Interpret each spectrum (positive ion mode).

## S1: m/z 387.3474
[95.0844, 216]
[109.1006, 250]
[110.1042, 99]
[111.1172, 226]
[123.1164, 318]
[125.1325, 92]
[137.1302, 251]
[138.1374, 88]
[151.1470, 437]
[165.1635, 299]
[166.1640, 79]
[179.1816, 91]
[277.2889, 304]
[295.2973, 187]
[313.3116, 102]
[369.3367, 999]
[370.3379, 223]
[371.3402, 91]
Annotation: A weak lead: MG 20:0, C23H46O4, [M+H]+. Estimated probability 0.68. RT 10.6 min.
Assigned peaks: 95.0844 C7H11+; 109.1006 C8H13+; 111.1172 C8H15+; 123.1164 C9H15+; 125.1325 C9H17+; 151.1470 C11H19+; 165.1635 C12H21+; 277.2889 C20H37+; 295.2973 C20H39O+ (C3H8O3 lost); 369.3367 C23H45O3+ (H2O lost)

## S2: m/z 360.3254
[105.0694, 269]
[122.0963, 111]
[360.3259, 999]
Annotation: Best ion formula, uncertain: C24H42NO+. Estimated probability 0.87. RT 10.7 min.
Assigned peaks: 105.0694 C8H9+; 122.0963 C8H12N+; 360.3259 C24H42NO+ precursor

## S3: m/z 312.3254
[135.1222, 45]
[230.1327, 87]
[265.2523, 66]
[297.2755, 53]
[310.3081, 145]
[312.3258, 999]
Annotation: Best ion formula, uncertain: C20H42NO+. RT 10.7 min.

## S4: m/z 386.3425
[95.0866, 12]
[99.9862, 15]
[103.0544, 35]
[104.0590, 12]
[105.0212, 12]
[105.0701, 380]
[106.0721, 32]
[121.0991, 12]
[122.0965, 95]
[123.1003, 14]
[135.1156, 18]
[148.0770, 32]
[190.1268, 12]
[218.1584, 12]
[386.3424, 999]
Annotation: A weak lead: FA 18:1 amide of phenethylamine, C26H43NO, [M+H]+. Estimated probability 0.51. RT 10.8 min.
Assigned peaks: 103.0544 C8H7+; 105.0701 C8H9+; 122.0965 C8H12N+; 135.1156 C10H15+; 386.3424 C26H44NO+ precursor

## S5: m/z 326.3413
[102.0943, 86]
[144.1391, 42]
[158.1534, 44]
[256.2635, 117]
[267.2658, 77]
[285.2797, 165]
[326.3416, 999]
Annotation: The ion is C21H44NO+. RT 10.8 min.

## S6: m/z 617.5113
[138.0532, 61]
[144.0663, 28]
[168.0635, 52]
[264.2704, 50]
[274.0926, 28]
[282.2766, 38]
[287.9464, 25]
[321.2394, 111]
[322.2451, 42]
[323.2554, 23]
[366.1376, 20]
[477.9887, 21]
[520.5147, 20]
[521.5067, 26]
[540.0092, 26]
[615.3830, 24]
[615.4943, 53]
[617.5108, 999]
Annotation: The ion is C37H70NaO5+. This scan alone may not settle the call. RT 10.8 min.

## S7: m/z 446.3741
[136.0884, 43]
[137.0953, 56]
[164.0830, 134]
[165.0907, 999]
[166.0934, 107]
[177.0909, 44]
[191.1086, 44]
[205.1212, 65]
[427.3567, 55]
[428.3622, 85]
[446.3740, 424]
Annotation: Formula candidates: C27H48N3O2+ (score 0.89, explains 76%). If right, neutral C27H47N3O2, [M+H]+. Under C27H48N3O2+: assigned ions: 428.3622 C27H46N3O+, 205.1212 C13H17O2+, 177.0909 C11H13O2+, 165.0907 C10H13O2+, 137.0953 C9H13O+. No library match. RT 10.9 min.

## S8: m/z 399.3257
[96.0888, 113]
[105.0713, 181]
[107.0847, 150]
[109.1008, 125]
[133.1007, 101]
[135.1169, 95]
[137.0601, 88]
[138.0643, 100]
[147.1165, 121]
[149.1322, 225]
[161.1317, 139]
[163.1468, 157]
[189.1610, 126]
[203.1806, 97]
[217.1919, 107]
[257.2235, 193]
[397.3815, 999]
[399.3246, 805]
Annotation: Best ion formula, uncertain: C27H43O2+. RT 10.9 min.

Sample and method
Organism: Homo sapiens
Instrument: maXis
Study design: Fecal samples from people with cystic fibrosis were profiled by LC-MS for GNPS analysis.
Material: feces
Clinical group: cystic fibrosis
Project: CF Fecal study
